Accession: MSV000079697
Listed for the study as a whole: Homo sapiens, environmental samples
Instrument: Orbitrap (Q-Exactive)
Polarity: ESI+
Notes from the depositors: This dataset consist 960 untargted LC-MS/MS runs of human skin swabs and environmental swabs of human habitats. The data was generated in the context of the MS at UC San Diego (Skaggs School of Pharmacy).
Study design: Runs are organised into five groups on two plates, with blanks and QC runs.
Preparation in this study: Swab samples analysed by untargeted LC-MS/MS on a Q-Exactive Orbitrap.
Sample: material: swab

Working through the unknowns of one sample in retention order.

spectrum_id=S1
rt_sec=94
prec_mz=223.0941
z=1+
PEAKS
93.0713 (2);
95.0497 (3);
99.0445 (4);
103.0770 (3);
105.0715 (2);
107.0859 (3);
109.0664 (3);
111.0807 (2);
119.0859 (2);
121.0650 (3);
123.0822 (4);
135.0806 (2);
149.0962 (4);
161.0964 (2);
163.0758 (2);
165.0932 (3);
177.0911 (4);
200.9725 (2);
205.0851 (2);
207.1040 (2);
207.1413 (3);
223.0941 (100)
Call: Neutral losses: H2O to 205.0851. The ion is C10H16NaO4+. A better scan would help confirm this.

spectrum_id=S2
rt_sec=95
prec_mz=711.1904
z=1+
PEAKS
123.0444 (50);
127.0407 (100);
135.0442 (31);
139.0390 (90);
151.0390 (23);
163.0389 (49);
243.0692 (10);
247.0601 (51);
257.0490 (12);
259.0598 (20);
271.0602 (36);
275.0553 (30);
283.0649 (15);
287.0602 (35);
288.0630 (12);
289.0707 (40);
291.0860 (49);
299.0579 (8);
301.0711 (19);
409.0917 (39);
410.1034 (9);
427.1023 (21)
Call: Peaks explained: 291.0860 C15H15O6+, 289.0707 C15H13O6+, 247.0601 C13H11O5+, 163.0389 C9H7O3+, 139.0390 C7H7O3+, 123.0444 C7H7O2+. Ion C35H35O16+, likely [M+H]+ of C35H34O16; structure open. Class: Flavonoids. (p = 0.98).
Ranked candidates for C35H34O16 [M+H]+: 16% Oc1cc(O)c2c(c1)OC(c1ccc(O)c(O)c1)C(OC1OCC(O)C(O)C1O)C2c1c(O)cc(O)c2c1OC(c1ccc(O)c(O)c1)C(O)C2 (in silico); 6% Oc1cc(O)c2c(c1)OC(c1ccc(O)c(O)c1)C(O)C2c1c(OC2OCC(O)C(O)C2O)cc(O)c2c1OC(c1ccc(O)c(O)c1)C(O)C2; 78% none of these

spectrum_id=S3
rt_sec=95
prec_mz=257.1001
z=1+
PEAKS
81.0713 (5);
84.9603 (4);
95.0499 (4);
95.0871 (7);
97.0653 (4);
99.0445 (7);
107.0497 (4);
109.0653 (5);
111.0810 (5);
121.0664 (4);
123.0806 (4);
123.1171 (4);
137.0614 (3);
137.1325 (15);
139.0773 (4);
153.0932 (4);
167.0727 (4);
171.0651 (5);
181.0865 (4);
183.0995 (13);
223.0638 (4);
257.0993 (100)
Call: Neutral losses: C2H2O3 to 183.0995. Tentative composition C10H18NaO6+. Another ion of the same compound would help confirm this.
